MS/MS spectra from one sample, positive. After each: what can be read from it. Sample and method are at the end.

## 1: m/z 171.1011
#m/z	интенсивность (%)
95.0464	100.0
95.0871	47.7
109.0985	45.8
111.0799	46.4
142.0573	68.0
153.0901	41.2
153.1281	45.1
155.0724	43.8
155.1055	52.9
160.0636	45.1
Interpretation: Ion formula probably C9H15O3+. This scan alone may not settle the call. Much of the strong signal is not assigned to this ion. Observed at 102 s.

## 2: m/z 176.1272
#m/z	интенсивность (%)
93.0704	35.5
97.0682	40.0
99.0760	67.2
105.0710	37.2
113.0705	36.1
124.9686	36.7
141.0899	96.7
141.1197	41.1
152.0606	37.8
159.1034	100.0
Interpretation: Ion formula C8H18NO3+; adduct and structure open. This scan alone may not settle the call. Much of the strong signal is not assigned to this ion. Observed at 102 s.

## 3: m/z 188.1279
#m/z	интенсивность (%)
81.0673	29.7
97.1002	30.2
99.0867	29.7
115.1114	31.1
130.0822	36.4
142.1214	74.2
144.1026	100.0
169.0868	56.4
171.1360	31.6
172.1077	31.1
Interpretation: Neutral losses: CH2O2 to 142.1214. Low-mass fragments fit 97.1002 C7H13+. Observed at 110 s.

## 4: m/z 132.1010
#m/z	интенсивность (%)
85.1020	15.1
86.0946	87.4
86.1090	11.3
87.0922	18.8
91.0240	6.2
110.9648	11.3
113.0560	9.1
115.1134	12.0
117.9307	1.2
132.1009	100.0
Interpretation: Neutral losses: CH2O2 to 86.0946. Low-mass fragments fit 87.0922 C4H11N2+. Observed at 126 s.

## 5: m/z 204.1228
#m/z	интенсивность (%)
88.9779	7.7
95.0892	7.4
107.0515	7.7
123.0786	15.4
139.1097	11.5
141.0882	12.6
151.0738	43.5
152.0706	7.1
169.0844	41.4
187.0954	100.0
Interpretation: Likely formula C9H14O4 ([M+NH4]+, ion C9H18NO4+). This scan alone may not settle the call. Observed at 136 s.
Assigned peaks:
151.0738 C9H11O2+
152.0706 C8H10NO2+
169.0844 C9H13O3+
187.0954 C9H15O4+

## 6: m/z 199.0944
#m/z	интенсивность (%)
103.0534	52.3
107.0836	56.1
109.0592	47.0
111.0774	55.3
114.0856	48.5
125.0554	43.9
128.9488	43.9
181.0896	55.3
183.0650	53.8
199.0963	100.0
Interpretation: Not annotated. Observed at 111 s.

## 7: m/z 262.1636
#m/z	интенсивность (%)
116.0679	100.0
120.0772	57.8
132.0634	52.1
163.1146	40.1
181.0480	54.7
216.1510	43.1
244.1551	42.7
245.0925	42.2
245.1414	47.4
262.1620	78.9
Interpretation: Ion formula probably C12H24NO5+. This scan alone may not settle the call. Much of the strong signal is not assigned to this ion. Observed at 136 s.

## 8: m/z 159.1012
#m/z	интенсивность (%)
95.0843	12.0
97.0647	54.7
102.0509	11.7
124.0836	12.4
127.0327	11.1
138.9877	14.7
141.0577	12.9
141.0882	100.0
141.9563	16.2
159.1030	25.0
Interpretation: Ion formula probably C8H15O3+. Observed at 96 s.

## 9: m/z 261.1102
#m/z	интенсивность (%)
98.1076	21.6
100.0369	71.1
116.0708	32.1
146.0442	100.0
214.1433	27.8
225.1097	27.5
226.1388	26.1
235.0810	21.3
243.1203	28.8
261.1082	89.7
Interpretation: Low-mass fragments fit 116.0708 C5H10NO2+. Observed at 129 s.

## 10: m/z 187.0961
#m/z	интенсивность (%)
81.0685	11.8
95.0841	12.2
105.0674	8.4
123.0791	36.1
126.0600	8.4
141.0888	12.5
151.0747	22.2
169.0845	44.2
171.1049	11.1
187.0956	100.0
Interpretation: Likely formula C9H14O4 ([M+H]+, ion C9H15O4+). Observed at 138 s.

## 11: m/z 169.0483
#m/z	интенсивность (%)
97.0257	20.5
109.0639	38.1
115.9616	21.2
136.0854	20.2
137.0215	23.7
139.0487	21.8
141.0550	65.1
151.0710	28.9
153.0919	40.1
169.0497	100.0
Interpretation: Neutral losses: CH4O to 137.0215. Low-mass fragments fit 141.0550 C7H9O3+. Observed at 96 s.

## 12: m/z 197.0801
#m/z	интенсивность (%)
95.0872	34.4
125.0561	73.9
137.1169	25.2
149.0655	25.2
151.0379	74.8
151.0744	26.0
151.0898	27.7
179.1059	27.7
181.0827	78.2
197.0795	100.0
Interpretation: Ion formula probably C10H13O4+. This scan alone may not settle the call. Much of the strong signal is not assigned to this ion. Observed at 125 s.

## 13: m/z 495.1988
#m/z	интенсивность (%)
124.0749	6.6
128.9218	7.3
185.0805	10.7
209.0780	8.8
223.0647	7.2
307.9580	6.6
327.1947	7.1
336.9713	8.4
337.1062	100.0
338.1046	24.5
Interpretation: Unknown. Observed at 100 s.

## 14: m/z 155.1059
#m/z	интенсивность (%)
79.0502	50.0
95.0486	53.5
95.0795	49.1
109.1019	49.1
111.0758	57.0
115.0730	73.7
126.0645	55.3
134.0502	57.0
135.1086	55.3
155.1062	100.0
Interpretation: Ion formula C9H15O2+; adduct and structure open. This scan alone may not settle the call. Much of the strong signal is not assigned to this ion. Observed at 112 s.

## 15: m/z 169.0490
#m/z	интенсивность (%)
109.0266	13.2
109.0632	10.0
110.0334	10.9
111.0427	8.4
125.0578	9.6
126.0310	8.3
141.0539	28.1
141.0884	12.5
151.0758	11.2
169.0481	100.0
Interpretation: Ion formula probably C8H9O4+. Observed at 124 s.

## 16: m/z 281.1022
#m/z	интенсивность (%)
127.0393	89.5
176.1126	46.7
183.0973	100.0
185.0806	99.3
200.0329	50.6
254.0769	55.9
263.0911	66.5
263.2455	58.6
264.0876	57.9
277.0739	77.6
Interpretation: Ion formula probably C14H17O6+. Much of the strong signal is not assigned to this ion. Observed at 140 s.

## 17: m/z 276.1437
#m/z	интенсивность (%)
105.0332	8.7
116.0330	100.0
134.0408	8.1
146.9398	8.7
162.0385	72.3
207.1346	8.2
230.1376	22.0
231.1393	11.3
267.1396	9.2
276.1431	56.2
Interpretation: Neutral losses: CH2O2 to 230.1376. Low-mass fragments fit 116.0330 C4H6NO3+. Observed at 119 s.

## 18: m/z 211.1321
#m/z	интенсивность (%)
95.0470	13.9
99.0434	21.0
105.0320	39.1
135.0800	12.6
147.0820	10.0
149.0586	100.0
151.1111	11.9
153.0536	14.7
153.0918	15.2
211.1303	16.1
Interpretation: Ion formula probably C12H19O3+. Observed at 141 s.
Assigned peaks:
99.0434 C5H7O2+
135.0800 C9H11O+
149.0586 C9H9O2+
151.1111 C10H15O+
153.0536 C8H9O3+
211.1303 C12H19O3+ precursor

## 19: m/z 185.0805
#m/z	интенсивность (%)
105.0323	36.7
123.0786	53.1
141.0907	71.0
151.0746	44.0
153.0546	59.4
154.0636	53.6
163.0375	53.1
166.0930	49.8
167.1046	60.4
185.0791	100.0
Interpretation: Ion formula C9H13O4+; adduct and structure open. Much of the strong signal is not assigned to this ion. Observed at 128 s.

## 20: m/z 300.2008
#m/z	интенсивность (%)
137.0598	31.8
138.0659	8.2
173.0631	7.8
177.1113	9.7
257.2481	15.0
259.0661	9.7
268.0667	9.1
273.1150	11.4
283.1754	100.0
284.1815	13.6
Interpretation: [M+NH4]+ of C12H26O7, probably Hexaethylene glycol, OCCOCCOCCOCCOCCOCCO. This scan alone may not settle the call. Observed at 130 s.
Assigned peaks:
137.0598 C8H9O2+
283.1754 C12H27O7+
Candidates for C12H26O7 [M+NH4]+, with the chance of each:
Hexaethylene glycol, OCCOCCOCCOCCOCCOCCO, p=0.81
none of these, p=0.19

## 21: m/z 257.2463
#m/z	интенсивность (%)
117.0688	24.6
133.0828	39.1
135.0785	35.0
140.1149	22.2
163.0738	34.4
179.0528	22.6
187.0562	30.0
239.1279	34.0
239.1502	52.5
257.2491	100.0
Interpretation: No annotation. Observed at 108 s.

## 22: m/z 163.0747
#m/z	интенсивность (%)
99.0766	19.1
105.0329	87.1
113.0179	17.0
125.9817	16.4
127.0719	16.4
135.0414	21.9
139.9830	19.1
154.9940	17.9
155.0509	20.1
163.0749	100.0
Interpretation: Ion formula probably C10H11O2+. This scan alone may not settle the call. Observed at 123 s.

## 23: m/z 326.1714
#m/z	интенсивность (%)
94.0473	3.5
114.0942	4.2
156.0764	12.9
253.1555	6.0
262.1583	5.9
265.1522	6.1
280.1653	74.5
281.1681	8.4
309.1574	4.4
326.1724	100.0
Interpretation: Neutral losses: CH2O2 to 280.1653. Ranked ion formulas (unconfirmed): C15H24N3O5+, score 0.47. Observed at 117 s.

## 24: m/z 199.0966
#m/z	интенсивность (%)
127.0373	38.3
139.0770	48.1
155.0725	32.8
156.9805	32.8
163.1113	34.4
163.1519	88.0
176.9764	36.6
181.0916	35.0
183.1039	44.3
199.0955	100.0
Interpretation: Ion formula C10H15O4+; adduct and structure open. This scan alone may not settle the call. Much of the strong signal is not assigned to this ion. Observed at 99 s.

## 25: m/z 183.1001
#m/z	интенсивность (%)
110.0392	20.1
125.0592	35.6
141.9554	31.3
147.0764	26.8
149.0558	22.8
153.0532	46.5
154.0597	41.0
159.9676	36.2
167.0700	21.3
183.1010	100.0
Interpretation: Low-mass fragments fit 154.0597 C6H8N3O2+. Observed at 139 s.

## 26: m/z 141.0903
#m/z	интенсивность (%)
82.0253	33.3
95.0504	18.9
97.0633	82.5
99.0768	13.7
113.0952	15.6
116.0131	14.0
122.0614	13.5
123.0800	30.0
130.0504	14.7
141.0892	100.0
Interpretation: Ion formula C8H13O2+; adduct and structure open. This scan alone may not settle the call. Observed at 103 s.

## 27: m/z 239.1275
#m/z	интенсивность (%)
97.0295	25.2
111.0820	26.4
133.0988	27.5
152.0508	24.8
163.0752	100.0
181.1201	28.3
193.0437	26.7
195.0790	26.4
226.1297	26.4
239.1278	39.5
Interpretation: Ion formula probably C13H19O4+. Much of the strong signal is not assigned to this ion. Observed at 127 s.

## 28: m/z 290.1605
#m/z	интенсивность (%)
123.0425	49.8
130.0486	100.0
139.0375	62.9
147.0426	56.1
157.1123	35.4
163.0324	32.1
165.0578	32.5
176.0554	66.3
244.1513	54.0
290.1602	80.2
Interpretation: No confident match or formula. Observed at 121 s.

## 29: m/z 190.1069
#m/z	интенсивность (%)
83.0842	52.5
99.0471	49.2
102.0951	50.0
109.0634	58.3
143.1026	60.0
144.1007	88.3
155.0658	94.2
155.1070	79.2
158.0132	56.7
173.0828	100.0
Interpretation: Ion formula probably C8H16NO4+. Much of the strong signal is not assigned to this ion. Observed at 109 s.

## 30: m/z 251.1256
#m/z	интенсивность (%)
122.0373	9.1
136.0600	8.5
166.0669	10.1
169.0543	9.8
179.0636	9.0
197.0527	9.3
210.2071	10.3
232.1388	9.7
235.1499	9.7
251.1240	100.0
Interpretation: Ion formula C12H20NaO4+; adduct and structure open. Another ion of the same compound would help confirm this. Observed at 134 s.

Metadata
Sample origin: Homo sapiens
Mass spectrometer: maXis
Preparation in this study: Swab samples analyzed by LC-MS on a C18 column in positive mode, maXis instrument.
Sample metadata: method: C18 column, positive mode, maXis; material: skin swab, ear
Data set: Surferbiome London
MassIVE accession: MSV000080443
